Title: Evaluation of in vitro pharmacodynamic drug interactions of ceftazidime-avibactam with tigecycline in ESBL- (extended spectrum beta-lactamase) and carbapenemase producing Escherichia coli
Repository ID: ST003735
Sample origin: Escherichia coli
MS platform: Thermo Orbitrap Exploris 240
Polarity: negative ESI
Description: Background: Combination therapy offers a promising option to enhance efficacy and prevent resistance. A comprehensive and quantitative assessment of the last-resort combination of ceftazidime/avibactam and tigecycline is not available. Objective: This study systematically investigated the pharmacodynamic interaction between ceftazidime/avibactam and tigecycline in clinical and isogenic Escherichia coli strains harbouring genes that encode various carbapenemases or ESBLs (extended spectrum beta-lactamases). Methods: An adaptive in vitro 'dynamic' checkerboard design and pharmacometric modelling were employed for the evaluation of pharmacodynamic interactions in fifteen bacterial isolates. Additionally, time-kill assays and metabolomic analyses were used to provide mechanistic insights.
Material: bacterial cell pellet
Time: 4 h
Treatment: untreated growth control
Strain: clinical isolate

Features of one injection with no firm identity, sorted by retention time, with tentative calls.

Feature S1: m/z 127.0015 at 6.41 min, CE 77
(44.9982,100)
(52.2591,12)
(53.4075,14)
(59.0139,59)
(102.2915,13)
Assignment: Likely salt cluster ion: C3H4O4Na-.

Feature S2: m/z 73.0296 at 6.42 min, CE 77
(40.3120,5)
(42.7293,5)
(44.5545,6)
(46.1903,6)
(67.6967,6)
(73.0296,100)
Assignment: Best ion formula, uncertain: C3H5O2-. This scan alone may not settle the call.

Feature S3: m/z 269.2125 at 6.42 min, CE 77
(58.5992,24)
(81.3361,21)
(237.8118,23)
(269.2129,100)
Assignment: Best ion formula, uncertain: C16H29O3-. This scan alone may not settle the call.

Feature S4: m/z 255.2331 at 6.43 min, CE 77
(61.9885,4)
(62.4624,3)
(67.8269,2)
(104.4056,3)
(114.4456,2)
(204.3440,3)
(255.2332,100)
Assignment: Ion formula C16H31O2-; adduct and structure open. This scan alone may not settle the call.

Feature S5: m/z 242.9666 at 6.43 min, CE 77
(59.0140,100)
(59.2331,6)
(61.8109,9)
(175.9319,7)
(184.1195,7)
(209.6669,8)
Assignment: C9H8BrO3-; most likely C9H9BrO3 as [M-H]-. No structure assigned. This scan alone may not settle the call.
Peak formulas, by exact mass: m/z 59.0140 C2H3O2-
Possible structures for C9H9BrO3 [M-H]- (probability): (3-bromo-4-hydroxyphenyl)methyl acetate, CC(=O)OCc1ccc(O)c(Br)c1: 11%; (3-bromo-2-hydroxyphenyl)methyl acetate, CC(=O)OCc1cccc(Br)c1O: 3%; something else: 86%

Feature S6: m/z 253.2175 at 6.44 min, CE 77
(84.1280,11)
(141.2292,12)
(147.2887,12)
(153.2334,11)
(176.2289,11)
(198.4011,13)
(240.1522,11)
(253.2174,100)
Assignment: Ion formula C16H29O2-; adduct and structure open. This scan alone may not settle the call.

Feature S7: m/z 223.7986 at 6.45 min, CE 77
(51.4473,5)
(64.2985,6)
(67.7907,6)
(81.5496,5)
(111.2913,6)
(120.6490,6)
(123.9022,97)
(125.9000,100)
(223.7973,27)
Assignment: Reads as inorganic or metal-containing ion. This scan alone may not settle the call.

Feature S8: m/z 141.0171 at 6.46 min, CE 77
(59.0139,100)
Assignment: Best ion formula, uncertain: C4H6NaO4-. This ion alone may not settle the call.
Peak formulas, by exact mass: m/z 59.0139 C2H3O2- (loss of C2H3NaO2)

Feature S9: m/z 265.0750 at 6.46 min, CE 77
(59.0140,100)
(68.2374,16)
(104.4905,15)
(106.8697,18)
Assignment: C10H17O6S-; most likely C10H18O6S as [M-H]-. No structure assigned. This scan alone may not settle the call.
Peak formulas, by exact mass: m/z 59.0140 C2H3O2-

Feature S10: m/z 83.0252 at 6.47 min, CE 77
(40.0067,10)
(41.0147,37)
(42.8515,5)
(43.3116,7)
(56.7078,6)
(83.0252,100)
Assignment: C3H3N2O-; most likely C3H4N2O as [M-H]-. No structure assigned.
Possible structures for C3H4N2O [M-H]- (probability): N-cyanoacetamide, CC(=O)NC#N: 45%; something else: 55%

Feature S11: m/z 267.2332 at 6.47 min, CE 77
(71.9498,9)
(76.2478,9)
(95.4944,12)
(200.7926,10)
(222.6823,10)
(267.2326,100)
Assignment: Best ion formula, uncertain: C17H31O2-. This scan alone may not settle the call.

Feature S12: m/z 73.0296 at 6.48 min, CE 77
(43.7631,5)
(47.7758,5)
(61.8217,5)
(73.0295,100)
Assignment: Ion formula C3H5O2-; adduct and structure open. This scan alone may not settle the call.

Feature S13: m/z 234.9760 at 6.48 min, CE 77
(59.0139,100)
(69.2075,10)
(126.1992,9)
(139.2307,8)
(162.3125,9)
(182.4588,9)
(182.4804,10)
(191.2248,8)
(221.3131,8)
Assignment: Reads as inorganic or metal-containing ion. This scan alone may not settle the call.

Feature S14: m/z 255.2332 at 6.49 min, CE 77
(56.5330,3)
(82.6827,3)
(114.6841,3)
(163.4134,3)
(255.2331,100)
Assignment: Ion formula C16H31O2-; adduct and structure open. This scan alone may not settle the call.

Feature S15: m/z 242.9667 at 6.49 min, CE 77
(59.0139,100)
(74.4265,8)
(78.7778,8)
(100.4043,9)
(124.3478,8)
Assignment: C9H8BrO3-; most likely C9H9BrO3 as [M-H]-. No structure assigned. This scan alone may not settle the call.
Peak formulas, by exact mass: m/z 59.0139 C2H3O2-
Possible structures for C9H9BrO3 [M-H]- (probability): (3-bromo-4-hydroxyphenyl)methyl acetate, CC(=O)OCc1ccc(O)c(Br)c1: 11%; (3-bromo-2-hydroxyphenyl)methyl acetate, CC(=O)OCc1cccc(Br)c1O: 3%; something else: 86%

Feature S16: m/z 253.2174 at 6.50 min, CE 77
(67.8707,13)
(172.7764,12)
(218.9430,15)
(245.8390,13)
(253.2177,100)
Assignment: Best ion formula, uncertain: C16H29O2-. This scan alone may not settle the call.

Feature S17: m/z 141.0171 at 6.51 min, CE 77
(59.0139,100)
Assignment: Best ion formula, uncertain: C4H6NaO4-. This ion alone may not settle the call.
Peak formulas, by exact mass: m/z 59.0139 C2H3O2- (loss of C2H3NaO2)

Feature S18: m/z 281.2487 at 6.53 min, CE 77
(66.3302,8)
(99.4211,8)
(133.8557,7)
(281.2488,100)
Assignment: Ion formula C18H33O2-; adduct and structure open. This scan alone may not settle the call.

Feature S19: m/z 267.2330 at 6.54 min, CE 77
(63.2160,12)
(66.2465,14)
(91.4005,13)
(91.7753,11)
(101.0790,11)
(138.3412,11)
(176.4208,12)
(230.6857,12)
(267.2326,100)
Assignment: Best ion formula, uncertain: C17H31O2-. This scan alone may not settle the call.
